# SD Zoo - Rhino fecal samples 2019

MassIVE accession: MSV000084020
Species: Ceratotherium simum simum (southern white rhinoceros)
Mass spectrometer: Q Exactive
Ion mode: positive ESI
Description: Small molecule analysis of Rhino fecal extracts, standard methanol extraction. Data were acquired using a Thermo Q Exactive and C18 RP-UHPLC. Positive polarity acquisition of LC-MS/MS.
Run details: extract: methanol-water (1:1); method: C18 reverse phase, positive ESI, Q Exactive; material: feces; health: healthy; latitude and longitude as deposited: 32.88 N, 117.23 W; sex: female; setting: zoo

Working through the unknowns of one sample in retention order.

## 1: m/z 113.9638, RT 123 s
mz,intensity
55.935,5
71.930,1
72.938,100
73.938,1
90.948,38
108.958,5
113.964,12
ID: Reads as inorganic or metal-containing ion. Estimated probability 0.80.

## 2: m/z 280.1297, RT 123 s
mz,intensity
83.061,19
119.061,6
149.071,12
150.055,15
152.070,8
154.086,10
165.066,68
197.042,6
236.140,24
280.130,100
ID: Tentative formulas, best first: C13H18N3O4+ (score 0.34, explains 76%). Mass differences fit CO2 to 236.140. Fragments with one fitting formula: 154.086 C8H12NO2+, 152.070 C8H10NO2+, 83.061 C4H7N2+.

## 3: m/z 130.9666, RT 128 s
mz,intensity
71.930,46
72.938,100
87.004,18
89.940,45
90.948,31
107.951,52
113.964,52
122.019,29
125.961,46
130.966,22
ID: Reads as inorganic or metal-containing ion. Estimated probability 0.80.

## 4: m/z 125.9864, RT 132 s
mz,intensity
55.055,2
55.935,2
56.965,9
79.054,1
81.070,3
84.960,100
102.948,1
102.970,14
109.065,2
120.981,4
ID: Probably not a sample metabolite as such: calcium adduct ion, CaC3H4NO2+. Estimated probability 0.65.

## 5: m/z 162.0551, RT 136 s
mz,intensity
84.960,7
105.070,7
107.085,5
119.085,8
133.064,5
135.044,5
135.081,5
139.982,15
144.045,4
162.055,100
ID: Ion formula probably C9H8NO2+. A better scan would help confirm this.

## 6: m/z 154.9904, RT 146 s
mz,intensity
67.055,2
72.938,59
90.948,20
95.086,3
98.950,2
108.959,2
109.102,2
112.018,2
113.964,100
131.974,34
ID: Reads as inorganic or metal-containing ion. Estimated probability 0.80.

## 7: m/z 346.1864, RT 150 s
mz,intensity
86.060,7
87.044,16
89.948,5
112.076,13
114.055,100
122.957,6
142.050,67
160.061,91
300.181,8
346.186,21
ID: Ion formula probably C16H28NO7+. This spectrum alone may not be enough to confirm it. Estimated probability 0.61.

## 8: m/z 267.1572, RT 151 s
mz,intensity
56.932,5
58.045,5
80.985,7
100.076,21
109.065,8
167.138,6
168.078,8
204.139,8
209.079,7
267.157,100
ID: Ion formula probably C13H24NaO4+. A better scan would help confirm this.

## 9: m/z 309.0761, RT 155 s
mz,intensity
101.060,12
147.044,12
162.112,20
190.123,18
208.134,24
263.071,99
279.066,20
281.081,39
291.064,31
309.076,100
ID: Likely formula C18H12O5 ([M+H]+, ion C18H13O5+). Estimated probability 0.73.
Possible structures for C18H12O5 [M+H]+ (probability): 4,9,11-trihydroxy-2-methyl-11H-benzo[b]fluorene-5,10-dione, Cc1cc(O)c2c(c1)C(O)C1=C2C(=O)c2cccc(O)c2C1=O, p=0.06 | Lagumycin B, Cc1cc(O)c2c(c1)COC1=C2C(=O)c2cccc(O)c2C1=O, p=0.05 | other, p=0.89

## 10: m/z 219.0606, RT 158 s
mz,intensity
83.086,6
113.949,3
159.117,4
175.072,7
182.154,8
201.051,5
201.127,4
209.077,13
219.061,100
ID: Mass differences fit H2O to 201.051.

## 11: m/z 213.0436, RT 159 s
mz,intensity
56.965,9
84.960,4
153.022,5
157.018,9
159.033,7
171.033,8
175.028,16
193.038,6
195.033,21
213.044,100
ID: Probably not a sample metabolite as such: calcium adduct ion, CaC8H13O4+. Estimated probability 0.94.

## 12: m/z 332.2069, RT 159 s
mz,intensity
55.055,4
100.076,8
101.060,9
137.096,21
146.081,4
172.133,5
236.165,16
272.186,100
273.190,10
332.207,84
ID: Likely formula C16H29NO6 ([M+H]+, ion C16H30NO6+). Estimated probability 0.78.

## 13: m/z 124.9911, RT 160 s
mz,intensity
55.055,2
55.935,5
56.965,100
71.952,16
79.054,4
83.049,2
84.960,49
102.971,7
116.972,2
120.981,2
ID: Reads as inorganic or metal-containing ion. Estimated probability 0.80.

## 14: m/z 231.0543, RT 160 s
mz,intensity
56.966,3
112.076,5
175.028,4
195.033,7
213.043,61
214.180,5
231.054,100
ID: Reads as metal adduct ion. Estimated probability 0.95.

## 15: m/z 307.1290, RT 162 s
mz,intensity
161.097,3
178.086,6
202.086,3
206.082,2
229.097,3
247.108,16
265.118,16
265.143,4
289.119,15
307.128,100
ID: Likely formula C15H18N2O5 ([M+H]+, ion C15H19N2O5+). Estimated probability 0.86.

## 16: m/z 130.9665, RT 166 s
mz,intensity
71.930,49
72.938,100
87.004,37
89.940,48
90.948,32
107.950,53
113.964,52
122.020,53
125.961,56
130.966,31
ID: Probably not a sample metabolite as such: iron adduct ion, FeC2H5NO2+. Estimated probability 0.97.

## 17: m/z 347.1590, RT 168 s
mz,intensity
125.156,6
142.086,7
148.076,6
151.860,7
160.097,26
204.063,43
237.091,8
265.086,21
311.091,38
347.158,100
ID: Fragments with one fitting formula: 160.097 C7H14NO3+, 142.086 C7H12NO2+.

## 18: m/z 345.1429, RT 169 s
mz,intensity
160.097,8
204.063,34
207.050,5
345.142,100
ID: Ion formula C16H22N2NaO5+; adduct and structure open. A better scan would help confirm this. Estimated probability 0.94.

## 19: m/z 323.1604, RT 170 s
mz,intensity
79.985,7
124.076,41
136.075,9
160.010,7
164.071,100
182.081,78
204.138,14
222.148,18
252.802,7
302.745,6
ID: Ion formula probably C16H23N2O5+. Estimated probability 0.51.

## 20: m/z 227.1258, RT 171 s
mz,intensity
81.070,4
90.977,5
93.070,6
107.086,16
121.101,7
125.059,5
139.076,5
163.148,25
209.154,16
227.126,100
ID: Ion formula probably C10H20NaO4+. This spectrum alone may not be enough to confirm it. Estimated probability 0.63.

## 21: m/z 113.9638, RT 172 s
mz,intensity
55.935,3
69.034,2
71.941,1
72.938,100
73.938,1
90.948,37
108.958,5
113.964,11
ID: Probably not a sample metabolite as such: iron adduct ion, FeC2H4NO+. Estimated probability 0.97.

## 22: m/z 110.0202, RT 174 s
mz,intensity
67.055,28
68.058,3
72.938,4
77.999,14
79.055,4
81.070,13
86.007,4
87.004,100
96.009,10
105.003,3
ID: Probably not a sample metabolite as such: magnesium adduct ion, MgC2H4N3O+. A better scan would help confirm this. Estimated probability 0.90.

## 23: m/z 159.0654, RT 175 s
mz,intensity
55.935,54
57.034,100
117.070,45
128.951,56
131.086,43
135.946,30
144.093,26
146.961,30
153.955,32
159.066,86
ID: Ion formula C7H11O4+; adduct and structure open. May be an in-source fragment.

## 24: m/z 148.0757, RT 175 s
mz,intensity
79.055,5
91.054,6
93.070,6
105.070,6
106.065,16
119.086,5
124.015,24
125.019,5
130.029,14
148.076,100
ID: Ion formula C9H10NO+; adduct and structure open.

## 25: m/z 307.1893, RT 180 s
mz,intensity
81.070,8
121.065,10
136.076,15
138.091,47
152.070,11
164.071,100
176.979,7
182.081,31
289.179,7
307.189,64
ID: Fragments with one fitting formula: 121.065 C8H9O+, 81.070 C6H9+.

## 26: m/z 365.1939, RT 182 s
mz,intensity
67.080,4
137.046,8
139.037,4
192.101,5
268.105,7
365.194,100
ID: Ion formula probably C18H30NaO6+. A better scan would help confirm this.

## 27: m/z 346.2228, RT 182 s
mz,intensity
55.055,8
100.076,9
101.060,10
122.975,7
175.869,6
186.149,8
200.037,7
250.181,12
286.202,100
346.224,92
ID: Likely formula C17H31NO6 ([M+H]+, ion C17H32NO6+). Estimated probability 0.73.

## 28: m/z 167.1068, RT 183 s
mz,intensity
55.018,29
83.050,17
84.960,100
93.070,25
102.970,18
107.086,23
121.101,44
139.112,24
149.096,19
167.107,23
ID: Ion formula C10H15O2+; adduct and structure open. Estimated probability 0.99.

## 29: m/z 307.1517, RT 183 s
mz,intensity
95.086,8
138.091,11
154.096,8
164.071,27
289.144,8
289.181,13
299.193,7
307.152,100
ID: Ion formula probably C15H24NaO5+. A better scan would help confirm this.

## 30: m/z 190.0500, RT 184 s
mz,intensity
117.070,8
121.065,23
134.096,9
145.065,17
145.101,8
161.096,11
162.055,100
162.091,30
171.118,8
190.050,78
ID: [M+H]+ of C10H7NO3; best candidate, uncertain: Kynurenic acid, O=C(O)c1cc(=O)c2ccccc2[nH]1. Likely class: Quinolines and derivatives. Estimated probability 0.51.
Possible structures for C10H7NO3 [M+H]+ (probability): Kynurenic acid, O=C(O)c1cc(=O)c2ccccc2[nH]1, p=0.51 | 8-hydroxy-2-quinolinecarboxylic acid, O=C(O)c1ccc2cccc(O)c2n1, p=0.07 | other, p=0.42

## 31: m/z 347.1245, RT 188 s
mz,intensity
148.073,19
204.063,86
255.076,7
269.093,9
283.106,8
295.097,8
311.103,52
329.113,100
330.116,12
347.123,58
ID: Ion formula probably C17H19N2O6+. Estimated probability 0.60.

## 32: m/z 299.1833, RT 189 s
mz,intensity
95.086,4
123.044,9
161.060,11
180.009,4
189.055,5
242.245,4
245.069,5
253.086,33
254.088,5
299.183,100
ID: Fragments with one fitting formula: 123.044 C7H7O2+, 95.086 C7H11+.

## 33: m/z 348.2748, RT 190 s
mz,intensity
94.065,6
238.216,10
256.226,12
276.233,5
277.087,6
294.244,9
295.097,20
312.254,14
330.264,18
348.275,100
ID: Likely formula C18H37NO5 ([M+H]+, ion C18H38NO5+). Estimated probability 0.97.
Possible structures for C18H37NO5 [M+H]+ (probability): OCCCCCCCCCCCCC(O)C1NC(CO)C(O)C1O, p=0.18 | Broussonetine M, OCCCC(O)CCCCCCCCCC1NC(CO)C(O)C1O, p=0.13 | OCCCCC(O)CCCCCCCCC1NC(CO)C(O)C1O, p=0.08 | other, p=0.61

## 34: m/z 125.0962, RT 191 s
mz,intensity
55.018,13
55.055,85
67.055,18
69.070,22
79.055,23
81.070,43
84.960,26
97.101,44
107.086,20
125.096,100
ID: Likely formula C8H12O ([M+H]+, ion C8H13O+). Estimated probability 0.79.
